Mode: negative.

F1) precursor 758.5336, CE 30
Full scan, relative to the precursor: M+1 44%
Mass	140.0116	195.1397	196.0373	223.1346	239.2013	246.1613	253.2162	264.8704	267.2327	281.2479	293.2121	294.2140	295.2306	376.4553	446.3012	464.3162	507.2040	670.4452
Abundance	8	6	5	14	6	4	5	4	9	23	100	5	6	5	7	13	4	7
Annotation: Tentatively the lipid PE O-36:3;O2 (C41H78NO9P, [M-H]-). Confidence 0.55. Eluted at 512 s.
Peaks: m/z 140.0116 C2H7NO4P- | m/z 195.1397 C12H19O2- | m/z 196.0373 C5H11NO5P- | m/z 223.1346 C13H19O3- | m/z 239.2013 C15H27O2- | m/z 267.2327 C17H31O2- | m/z 281.2479 C18H33O2- | m/z 293.2121 C18H29O3- | m/z 670.4452 C36H65NO8P- (C5H12O lost)

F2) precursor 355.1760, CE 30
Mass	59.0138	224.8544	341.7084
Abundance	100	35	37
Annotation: Ion formula probably C18H27O7-. Confidence 0.64. The spectrum may be mixed. Eluted at 512 s.
Peaks: m/z 59.0138 C2H3O2-

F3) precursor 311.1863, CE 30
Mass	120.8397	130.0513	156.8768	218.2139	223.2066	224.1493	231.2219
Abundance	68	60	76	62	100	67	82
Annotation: Ion formula probably C17H27O5-. This scan alone may not settle the call. The spectrum may be mixed. Eluted at 512 s.

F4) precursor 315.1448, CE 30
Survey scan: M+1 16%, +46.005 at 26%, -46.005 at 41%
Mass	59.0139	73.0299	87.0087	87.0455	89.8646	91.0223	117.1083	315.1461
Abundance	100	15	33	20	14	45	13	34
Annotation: Composition C15H23O7-; not identified further. This scan alone may not settle the call. Confidence 0.91. Eluted at 512 s.
Peaks: m/z 59.0139 C2H3O2- | m/z 73.0299 C3H5O2- | m/z 87.0087 C3H3O3- | m/z 87.0455 C4H7O2- | m/z 315.1461 C15H23O7- precursor

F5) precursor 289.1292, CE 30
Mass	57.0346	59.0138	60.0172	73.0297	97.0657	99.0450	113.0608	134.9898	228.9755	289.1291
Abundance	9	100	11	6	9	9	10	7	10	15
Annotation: Ion formula probably C13H21O7-. Confidence 0.80. The spectrum may be mixed. Eluted at 513 s.
Peaks: m/z 57.0346 C3H5O- | m/z 59.0138 C2H3O2- | m/z 73.0297 C3H5O2- | m/z 97.0657 C6H9O- (C7H12O6 lost) | m/z 99.0450 C5H7O2- (C8H14O5 lost) | m/z 113.0608 C6H9O2- (C7H12O5 lost) | m/z 289.1291 C13H21O7- precursor

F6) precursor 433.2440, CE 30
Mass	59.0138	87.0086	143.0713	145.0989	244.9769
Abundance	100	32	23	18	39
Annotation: Ion formula probably C21H37O9-. This scan alone may not settle the call. Confidence 0.82. The spectrum may be mixed. Eluted at 513 s.
Peaks: m/z 59.0138 C2H3O2- | m/z 87.0086 C3H3O3- | m/z 143.0713 C7H11O3-

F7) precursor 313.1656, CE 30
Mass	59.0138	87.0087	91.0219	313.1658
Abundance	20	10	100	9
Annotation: Ion formula probably C16H25O6-. This scan alone may not settle the call. Much of the strong signal is not assigned to this ion. The spectrum may be mixed. Eluted at 513 s.

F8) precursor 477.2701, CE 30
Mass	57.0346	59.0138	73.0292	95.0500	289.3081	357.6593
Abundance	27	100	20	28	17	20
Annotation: Ion formula probably C23H41O10-. Another ion of the same compound would help confirm this. Confidence 0.87. The spectrum may be mixed. Eluted at 513 s.
Peaks: m/z 57.0346 C3H5O- | m/z 59.0138 C2H3O2- | m/z 73.0292 C3H5O2- | m/z 95.0500 C6H7O-

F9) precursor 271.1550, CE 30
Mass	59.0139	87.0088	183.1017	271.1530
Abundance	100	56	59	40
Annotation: Ion formula probably C14H23O5-. Confidence 0.77. The spectrum may be mixed. Eluted at 513 s.
Peaks: m/z 59.0139 C2H3O2- | m/z 87.0088 C3H3O3- (C11H20O2 lost) | m/z 183.1017 C10H15O3- (C4H8O2 lost) | m/z 271.1530 C14H23O5- precursor

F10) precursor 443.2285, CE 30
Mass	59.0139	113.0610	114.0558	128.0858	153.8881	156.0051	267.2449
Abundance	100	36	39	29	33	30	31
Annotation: Ion formula probably C22H35O9-. Another ion of the same compound would help confirm this. The spectrum may be mixed. Eluted at 513 s.

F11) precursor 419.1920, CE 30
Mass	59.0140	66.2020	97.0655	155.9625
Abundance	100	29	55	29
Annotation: Composition C19H31O10-; not identified further. Confidence 0.94. The spectrum may be mixed. Eluted at 513 s.
Peaks: m/z 59.0140 C2H3O2- | m/z 97.0655 C6H9O-

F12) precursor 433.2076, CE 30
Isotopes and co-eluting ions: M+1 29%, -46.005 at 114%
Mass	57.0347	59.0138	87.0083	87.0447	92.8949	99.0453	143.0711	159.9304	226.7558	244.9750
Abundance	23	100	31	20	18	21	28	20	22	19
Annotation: Composition C20H33O10-; not identified further. This scan alone may not settle the call. Confidence 0.95. Eluted at 514 s.
Peaks: m/z 57.0347 C3H5O- | m/z 59.0138 C2H3O2- | m/z 87.0083 C3H3O3- | m/z 87.0447 C4H7O2- | m/z 99.0453 C5H7O2- | m/z 143.0711 C7H11O3-

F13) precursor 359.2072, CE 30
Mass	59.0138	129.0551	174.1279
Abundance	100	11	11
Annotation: Ion formula probably C18H31O7-. Confidence 0.90. The spectrum may be mixed. Eluted at 514 s.
Peaks: m/z 59.0138 C2H3O2- | m/z 129.0551 C6H9O3-

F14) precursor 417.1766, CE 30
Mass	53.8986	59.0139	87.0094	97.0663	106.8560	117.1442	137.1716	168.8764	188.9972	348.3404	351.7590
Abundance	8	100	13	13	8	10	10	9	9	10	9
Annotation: Ion formula probably C19H29O10-. This scan alone may not settle the call. Confidence 0.90. The spectrum may be mixed. Eluted at 515 s.
Peaks: m/z 59.0139 C2H3O2- | m/z 87.0094 C3H3O3- | m/z 97.0663 C6H9O-

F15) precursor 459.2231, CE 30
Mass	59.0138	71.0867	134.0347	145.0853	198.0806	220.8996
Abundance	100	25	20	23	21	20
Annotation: Ion formula probably C22H35O10-. This scan alone may not settle the call. Confidence 0.90. The spectrum may be mixed. Eluted at 515 s.
Peaks: m/z 59.0138 C2H3O2- | m/z 71.0867 C5H11-

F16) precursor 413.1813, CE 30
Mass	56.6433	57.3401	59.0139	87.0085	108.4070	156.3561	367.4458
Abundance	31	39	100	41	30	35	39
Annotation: Ion formula probably C20H29O9-. Much of the strong signal is not assigned to this ion. The spectrum may be mixed. Eluted at 516 s.

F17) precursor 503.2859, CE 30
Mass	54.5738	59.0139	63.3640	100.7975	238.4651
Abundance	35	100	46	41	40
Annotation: Ion formula probably C25H43O10-. Another ion of the same compound would help confirm this. Much of the strong signal is not assigned to this ion. The spectrum may be mixed. Eluted at 516 s.

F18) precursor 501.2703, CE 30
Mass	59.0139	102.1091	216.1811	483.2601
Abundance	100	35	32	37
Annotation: Ion formula probably C25H41O10-. Another ion of the same compound would help confirm this. Confidence 0.63. The spectrum may be mixed. Eluted at 516 s.
Peaks: m/z 59.0139 C2H3O2- | m/z 483.2601 C25H39O9- (H2O lost)

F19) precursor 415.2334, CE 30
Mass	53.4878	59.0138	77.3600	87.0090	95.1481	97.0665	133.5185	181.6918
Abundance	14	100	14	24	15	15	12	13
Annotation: Composition C21H35O8-; not identified further. Confidence 0.98. The spectrum may be mixed. Eluted at 517 s.
Peaks: m/z 59.0138 C2H3O2- | m/z 87.0090 C3H3O3- | m/z 97.0665 C6H9O-

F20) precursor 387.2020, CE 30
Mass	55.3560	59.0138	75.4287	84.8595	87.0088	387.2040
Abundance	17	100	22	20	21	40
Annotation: Composition C19H31O8-; not identified further. Confidence 0.99. The spectrum may be mixed. Eluted at 517 s.
Peaks: m/z 59.0138 C2H3O2- | m/z 87.0088 C3H3O3- | m/z 387.2040 C19H31O8- precursor

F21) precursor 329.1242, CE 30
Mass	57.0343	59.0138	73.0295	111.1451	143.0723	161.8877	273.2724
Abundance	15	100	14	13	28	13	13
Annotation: Ion formula probably C15H21O8-. This scan alone may not settle the call. Confidence 0.86. The spectrum may be mixed. Eluted at 518 s.
Peaks: m/z 57.0343 C3H5O- | m/z 59.0138 C2H3O2- | m/z 73.0295 C3H5O2- | m/z 143.0723 C7H11O3- (C8H10O5 lost)

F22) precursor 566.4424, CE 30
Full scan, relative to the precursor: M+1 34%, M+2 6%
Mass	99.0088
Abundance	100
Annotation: Ion formula probably C33H60NO6-. This scan alone may not settle the call. Confidence 0.71. Eluted at 518 s.
Peaks: m/z 99.0088 C4H3O3-

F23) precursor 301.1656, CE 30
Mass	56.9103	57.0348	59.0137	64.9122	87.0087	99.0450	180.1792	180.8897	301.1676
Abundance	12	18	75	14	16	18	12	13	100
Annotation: Formula candidates: C15H25O6-, score 0.81. Under C15H25O6-: main product ions: 99.0450 C5H7O2-, 87.0087 C3H3O3-, 59.0137 C2H3O2-, 57.0348 C3H5O-. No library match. The spectrum may be mixed. Eluted at 519 s.

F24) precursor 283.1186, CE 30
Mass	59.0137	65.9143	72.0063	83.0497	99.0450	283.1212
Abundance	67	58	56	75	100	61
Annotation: Ion formula probably C14H19O6-. Confidence 0.72. The spectrum may be mixed. Eluted at 519 s.
Peaks: m/z 59.0137 C2H3O2- | m/z 83.0497 C5H7O- | m/z 99.0450 C5H7O2- (C9H12O4 lost) | m/z 283.1212 C14H19O6- precursor

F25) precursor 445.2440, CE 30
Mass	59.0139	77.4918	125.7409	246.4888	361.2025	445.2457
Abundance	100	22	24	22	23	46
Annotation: Ion formula probably C22H37O9-. This scan alone may not settle the call. Confidence 0.74. The spectrum may be mixed. Eluted at 519 s.
Peaks: m/z 59.0139 C2H3O2- | m/z 361.2025 C21H29O5- (CH8O4 lost) | m/z 445.2457 C22H37O9- precursor

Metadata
Organism: Caenorhabditis elegans
Acquired on: Thermo Orbitrap ID-X Tribrid
Method: negative mode lipidomics, C18
Genotype: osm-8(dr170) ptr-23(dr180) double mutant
Time: day 1 adult
Medium: NGM plates with OP50, 51 mM NaCl
Material: whole worms (day 1 adults)
Run details: sample source: C.Elegans tissue
Data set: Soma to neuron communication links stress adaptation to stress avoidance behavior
